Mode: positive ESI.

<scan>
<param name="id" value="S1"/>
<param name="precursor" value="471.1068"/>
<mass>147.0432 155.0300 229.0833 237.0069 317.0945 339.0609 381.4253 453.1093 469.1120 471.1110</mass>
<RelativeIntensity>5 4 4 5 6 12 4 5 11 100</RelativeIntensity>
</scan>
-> Best ion formula, uncertain: C18H24NaO13+. Another ion of the same compound would help confirm this. RT 1.3 min.

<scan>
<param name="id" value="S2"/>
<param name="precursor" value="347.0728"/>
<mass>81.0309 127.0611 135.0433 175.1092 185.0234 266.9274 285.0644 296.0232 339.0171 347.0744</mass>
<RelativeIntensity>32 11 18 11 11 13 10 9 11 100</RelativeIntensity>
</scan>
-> Unassigned. RT 1.5 min.

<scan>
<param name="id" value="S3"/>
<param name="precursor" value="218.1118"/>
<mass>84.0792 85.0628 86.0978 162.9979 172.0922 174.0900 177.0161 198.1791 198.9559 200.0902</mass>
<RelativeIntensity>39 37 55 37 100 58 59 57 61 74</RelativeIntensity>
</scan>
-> Small ions: 84.0792 C5H10N+. RT 1.9 min.

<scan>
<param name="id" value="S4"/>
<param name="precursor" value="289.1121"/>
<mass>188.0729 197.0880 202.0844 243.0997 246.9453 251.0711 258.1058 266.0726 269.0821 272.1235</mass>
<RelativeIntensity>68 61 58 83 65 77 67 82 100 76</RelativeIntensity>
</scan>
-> No annotation. RT 2.2 min.

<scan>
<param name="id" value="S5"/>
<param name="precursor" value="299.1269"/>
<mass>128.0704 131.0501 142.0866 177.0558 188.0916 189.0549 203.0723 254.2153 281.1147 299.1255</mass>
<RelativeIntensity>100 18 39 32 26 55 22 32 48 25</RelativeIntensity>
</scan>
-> Best ion formula, uncertain: C18H19O4+. This scan alone may not settle the call. Much of the strong signal is not assigned to this ion. RT 4.2 min.

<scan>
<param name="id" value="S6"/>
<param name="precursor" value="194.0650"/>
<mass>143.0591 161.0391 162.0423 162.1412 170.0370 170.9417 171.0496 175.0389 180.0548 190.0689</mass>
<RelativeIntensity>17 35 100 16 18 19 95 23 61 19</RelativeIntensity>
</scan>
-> No annotation. RT 4.8 min.

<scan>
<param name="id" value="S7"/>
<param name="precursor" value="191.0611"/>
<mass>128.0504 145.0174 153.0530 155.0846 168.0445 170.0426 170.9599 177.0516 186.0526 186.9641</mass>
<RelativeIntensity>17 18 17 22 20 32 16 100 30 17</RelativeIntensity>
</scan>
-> Precursor loses HCl to 155.0846. RT 6.4 min.

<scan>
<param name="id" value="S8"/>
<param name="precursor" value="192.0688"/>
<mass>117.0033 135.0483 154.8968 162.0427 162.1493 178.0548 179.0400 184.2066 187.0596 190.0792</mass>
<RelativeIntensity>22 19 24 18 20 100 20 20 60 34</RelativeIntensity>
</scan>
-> No annotation. RT 6.7 min.

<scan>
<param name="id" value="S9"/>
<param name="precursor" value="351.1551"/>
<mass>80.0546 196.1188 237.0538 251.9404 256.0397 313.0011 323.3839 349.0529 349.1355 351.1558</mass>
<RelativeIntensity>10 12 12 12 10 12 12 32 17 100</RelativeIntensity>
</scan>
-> Ion formula C20H24NaO4+; adduct and structure open. Another ion of the same compound would help confirm this. RT 7.6 min.

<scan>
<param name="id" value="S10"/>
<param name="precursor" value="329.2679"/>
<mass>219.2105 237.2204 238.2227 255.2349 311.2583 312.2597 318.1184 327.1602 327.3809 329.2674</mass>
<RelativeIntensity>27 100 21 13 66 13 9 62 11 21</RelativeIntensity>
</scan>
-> A weak lead: MG 16:1, C19H36O4, [M+H]+. This scan alone may not settle the call. RT 8.5 min.
Annotated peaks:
  219.2105: C16H27+
  237.2204: C16H29O+ (C3H8O3 lost)
  311.2583: C19H35O3+ (H2O lost)
  329.2674: C19H37O4+ precursor

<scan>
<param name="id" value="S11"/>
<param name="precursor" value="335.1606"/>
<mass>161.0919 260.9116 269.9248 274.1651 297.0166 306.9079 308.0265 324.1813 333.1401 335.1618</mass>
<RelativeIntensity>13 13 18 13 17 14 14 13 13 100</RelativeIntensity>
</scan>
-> Ion formula C20H24NaO3+; adduct and structure open. Another ion of the same compound would help confirm this. Much of the strong signal is not assigned to this ion. RT 8.6 min.

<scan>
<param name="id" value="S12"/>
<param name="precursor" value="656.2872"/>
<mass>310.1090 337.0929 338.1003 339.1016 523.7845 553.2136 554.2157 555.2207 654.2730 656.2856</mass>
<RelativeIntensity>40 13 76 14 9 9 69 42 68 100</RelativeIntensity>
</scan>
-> Ranked ion formulas (unconfirmed): C38H42NO9+, score 0.14. RT 9.1 min.

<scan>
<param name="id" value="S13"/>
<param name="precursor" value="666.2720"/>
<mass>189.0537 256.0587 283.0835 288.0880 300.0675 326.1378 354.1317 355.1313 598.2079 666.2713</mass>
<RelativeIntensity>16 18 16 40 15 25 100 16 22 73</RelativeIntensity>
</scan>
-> Precursor loses C5H8 to 598.2079. Ranked ion formulas (unconfirmed): C39H40NO9+, score 0.11. RT 9.8 min.

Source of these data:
Species: Citrus sinensis
Instrument: maXis 4G
Preparation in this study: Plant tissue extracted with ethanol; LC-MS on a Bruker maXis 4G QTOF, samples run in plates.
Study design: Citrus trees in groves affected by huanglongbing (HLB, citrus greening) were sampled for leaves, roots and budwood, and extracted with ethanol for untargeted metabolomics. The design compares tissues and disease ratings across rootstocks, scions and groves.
Health: Sick
Hlb disease rating: 3.5
Genotype: rootstock: Sour Orange
Strain: Parson Brown
Material: Roots
Data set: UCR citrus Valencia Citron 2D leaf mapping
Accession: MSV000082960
